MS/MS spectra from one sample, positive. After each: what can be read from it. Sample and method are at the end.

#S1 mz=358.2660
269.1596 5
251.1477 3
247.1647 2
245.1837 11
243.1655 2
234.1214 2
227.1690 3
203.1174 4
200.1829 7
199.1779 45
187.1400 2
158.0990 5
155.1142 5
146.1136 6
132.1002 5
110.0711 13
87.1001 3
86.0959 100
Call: Ion C18H36N3O4+, likely [M+H]+ of C18H35N3O4; structure open. It comes off at 3.6 min.
Structure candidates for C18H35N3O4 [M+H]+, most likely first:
Leu-leu-leu, CC(C)CC(N)C(=O)NC(CC(C)C)C(=O)NC(CC(C)C)C(=O)O: 15%
Ile-Ile-Ile, CCC(C)C(N)C(=O)NC(C(=O)NC(C(=O)O)C(C)CC)C(C)CC: 4%
other: 81%
Peaks:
m/z 86.0959 C5H12N+
m/z 110.0711 C5H8N3+
m/z 132.1002 C6H14NO2+
m/z 199.1779 C11H23N2O+
m/z 245.1837 C12H25N2O3+

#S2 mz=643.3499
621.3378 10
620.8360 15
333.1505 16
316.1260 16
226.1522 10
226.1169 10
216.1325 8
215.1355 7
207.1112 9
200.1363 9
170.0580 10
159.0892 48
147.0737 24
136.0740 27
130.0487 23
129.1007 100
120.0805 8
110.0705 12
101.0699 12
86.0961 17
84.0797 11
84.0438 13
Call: Fragments with one fitting formula: 101.0699 C4H9N2O+, 86.0961 C5H12N+, 84.0797 C5H10N+. It comes off at 3.6 min.

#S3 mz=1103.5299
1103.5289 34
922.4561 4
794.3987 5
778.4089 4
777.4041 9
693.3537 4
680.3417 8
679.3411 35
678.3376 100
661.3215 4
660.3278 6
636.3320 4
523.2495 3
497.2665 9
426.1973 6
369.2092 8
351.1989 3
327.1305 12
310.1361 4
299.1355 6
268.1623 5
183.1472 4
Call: Best ion formula, uncertain: C54H75N10O15+. It comes off at 3.6 min.

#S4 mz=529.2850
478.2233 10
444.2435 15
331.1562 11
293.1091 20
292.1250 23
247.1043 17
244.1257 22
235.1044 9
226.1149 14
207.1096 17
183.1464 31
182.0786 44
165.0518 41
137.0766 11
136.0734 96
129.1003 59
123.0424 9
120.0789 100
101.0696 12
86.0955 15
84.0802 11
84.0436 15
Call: Fragments with one fitting formula: 101.0696 C4H9N2O+, 86.0955 C5H12N+, 84.0802 C5H10N+. It comes off at 3.6 min.

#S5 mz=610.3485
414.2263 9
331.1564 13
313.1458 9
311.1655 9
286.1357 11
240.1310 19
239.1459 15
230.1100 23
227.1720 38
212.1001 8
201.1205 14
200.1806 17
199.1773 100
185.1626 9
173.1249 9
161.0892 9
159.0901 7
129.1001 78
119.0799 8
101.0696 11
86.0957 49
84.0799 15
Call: Fragments with one fitting formula: 119.0799 C4H11N2O2+, 101.0696 C4H9N2O+, 86.0957 C5H12N+, 84.0799 C5H10N+. It comes off at 3.6 min.

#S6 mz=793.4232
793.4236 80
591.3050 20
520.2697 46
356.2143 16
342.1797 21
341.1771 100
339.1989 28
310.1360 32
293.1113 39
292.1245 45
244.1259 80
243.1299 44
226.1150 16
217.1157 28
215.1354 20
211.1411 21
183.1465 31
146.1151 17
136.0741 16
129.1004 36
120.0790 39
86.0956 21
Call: Fragments with one fitting formula: 86.0956 C5H12N+. It comes off at 3.7 min.

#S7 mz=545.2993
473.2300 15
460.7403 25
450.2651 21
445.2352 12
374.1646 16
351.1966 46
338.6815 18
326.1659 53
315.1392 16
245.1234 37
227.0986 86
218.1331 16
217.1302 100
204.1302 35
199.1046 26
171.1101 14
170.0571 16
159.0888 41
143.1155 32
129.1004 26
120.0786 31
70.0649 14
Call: Fragments with one fitting formula: 70.0649 C4H8N+. It comes off at 3.7 min.

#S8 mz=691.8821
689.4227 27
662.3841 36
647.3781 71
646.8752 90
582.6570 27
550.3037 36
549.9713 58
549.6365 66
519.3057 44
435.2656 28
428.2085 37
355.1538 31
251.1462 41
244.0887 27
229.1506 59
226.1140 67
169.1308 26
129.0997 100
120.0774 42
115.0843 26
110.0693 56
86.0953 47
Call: Fragments with one fitting formula: 86.0953 C5H12N+. It comes off at 3.7 min.

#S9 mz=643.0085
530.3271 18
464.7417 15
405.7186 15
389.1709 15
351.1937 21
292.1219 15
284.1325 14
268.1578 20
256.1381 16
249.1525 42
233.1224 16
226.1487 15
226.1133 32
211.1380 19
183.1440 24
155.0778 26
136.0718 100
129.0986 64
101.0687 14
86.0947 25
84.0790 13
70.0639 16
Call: Fragments with one fitting formula: 86.0947 C5H12N+, 84.0790 C5H10N+, 70.0639 C4H8N+. It comes off at 3.8 min.

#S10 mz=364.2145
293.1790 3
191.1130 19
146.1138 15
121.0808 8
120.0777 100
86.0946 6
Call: Fragments with one fitting formula: 86.0946 C5H12N+. Formula candidates: C17H34NO5S+, score 0.15. It comes off at 3.8 min.

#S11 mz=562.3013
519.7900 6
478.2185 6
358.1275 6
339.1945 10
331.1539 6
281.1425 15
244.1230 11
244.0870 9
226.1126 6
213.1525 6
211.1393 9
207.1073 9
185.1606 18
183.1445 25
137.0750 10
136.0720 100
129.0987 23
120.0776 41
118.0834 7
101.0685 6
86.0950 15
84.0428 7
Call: Fragments with one fitting formula: 86.0950 C5H12N+. It comes off at 3.8 min.

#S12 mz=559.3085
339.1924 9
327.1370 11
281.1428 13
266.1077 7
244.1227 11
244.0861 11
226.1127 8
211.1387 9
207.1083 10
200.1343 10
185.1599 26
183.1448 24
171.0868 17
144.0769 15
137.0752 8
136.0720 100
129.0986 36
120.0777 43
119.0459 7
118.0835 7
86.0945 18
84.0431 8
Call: Fragments with one fitting formula: 86.0945 C5H12N+. It comes off at 3.8 min.

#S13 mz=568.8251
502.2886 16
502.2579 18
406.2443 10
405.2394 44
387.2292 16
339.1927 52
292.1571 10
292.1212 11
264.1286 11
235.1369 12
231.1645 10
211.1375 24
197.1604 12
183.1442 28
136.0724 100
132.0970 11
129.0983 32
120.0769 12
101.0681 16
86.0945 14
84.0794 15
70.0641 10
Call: Fragments with one fitting formula: 86.0945 C5H12N+, 84.0794 C5H10N+, 70.0641 C4H8N+. It comes off at 3.9 min.

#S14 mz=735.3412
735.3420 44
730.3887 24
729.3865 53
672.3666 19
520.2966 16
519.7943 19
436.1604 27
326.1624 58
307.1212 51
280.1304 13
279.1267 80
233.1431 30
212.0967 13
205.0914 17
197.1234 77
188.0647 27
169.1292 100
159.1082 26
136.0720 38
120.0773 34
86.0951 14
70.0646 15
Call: Fragments with one fitting formula: 86.0951 C5H12N+, 70.0646 C4H8N+. It comes off at 3.9 min.

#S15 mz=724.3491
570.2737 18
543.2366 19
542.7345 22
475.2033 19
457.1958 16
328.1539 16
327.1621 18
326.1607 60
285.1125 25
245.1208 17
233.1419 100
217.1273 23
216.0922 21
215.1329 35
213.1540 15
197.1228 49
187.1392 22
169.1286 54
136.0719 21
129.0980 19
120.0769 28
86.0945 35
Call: Fragments with one fitting formula: 86.0945 C5H12N+. It comes off at 3.9 min.

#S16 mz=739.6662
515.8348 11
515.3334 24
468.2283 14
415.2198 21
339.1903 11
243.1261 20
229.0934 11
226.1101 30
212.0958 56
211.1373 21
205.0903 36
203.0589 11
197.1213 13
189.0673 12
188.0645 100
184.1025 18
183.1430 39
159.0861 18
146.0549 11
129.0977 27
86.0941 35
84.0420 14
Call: Not annotated. It comes off at 3.9 min.

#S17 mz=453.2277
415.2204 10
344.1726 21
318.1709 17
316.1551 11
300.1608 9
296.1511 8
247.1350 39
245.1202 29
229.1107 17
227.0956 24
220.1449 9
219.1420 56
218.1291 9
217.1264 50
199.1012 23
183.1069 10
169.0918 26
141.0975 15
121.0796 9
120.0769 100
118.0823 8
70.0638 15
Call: Fragments with one fitting formula: 70.0638 C4H8N+. It comes off at 4.0 min.

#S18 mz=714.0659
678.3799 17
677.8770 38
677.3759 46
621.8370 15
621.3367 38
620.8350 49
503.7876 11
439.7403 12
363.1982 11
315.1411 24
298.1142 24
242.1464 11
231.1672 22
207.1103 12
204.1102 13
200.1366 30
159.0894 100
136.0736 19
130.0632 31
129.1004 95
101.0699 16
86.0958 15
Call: Fragments with one fitting formula: 101.0699 C4H9N2O+, 86.0958 C5H12N+. It comes off at 4.0 min.

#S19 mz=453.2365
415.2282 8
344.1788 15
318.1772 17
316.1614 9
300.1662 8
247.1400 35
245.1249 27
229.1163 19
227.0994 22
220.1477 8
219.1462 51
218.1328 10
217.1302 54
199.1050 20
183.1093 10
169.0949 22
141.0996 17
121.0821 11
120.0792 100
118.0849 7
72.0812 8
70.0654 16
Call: Fragments with one fitting formula: 118.0849 C5H12NO2+, 72.0812 C4H10N+, 70.0654 C4H8N+. It comes off at 4.0 min.

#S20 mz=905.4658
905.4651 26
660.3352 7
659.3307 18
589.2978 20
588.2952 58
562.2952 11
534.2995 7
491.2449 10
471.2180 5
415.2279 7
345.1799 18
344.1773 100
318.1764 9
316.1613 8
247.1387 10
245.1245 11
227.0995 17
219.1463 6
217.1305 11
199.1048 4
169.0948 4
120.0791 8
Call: Tentatively CC(NC(=O)C(NC(=O)C(N)Cc1ccccc1)C(C)C)C(=O)N1CCCC1C(=O)NC(Cc1ccccc1)C(=O)N1CCCC1C(=O)NC(CCC(=O)O)C(=O)NC(C(=O)O)C(C)C or a related isomer (C46H64N8O11, [M+H]+). Likely class: Carboxylic acids and derivatives. It comes off at 4.0 min.
Structure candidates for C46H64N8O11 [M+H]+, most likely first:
CC(NC(=O)C(NC(=O)C(N)Cc1ccccc1)C(C)C)C(=O)N1CCCC1C(=O)NC(Cc1ccccc1)C(=O)N1CCCC1C(=O)NC(CCC(=O)O)C(=O)NC(C(=O)O)C(C)C: 65%
other: 35%
Peaks:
m/z 318.1764 C12H24N5O5+
m/z 905.4651 C46H65N8O11+ precursor

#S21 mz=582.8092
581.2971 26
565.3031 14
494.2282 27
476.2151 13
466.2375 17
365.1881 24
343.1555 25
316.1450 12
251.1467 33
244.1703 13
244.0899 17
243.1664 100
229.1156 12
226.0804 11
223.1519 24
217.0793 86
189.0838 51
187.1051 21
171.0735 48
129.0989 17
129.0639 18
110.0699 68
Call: Unassigned. It comes off at 4.0 min.

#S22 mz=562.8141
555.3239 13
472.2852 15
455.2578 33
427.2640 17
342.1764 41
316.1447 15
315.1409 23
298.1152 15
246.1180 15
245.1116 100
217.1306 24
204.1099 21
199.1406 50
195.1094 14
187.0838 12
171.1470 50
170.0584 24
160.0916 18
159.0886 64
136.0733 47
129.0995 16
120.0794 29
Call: No confident match or formula. It comes off at 4.1 min.

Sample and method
Organism: Mus musculus
MS platform: impact
Method: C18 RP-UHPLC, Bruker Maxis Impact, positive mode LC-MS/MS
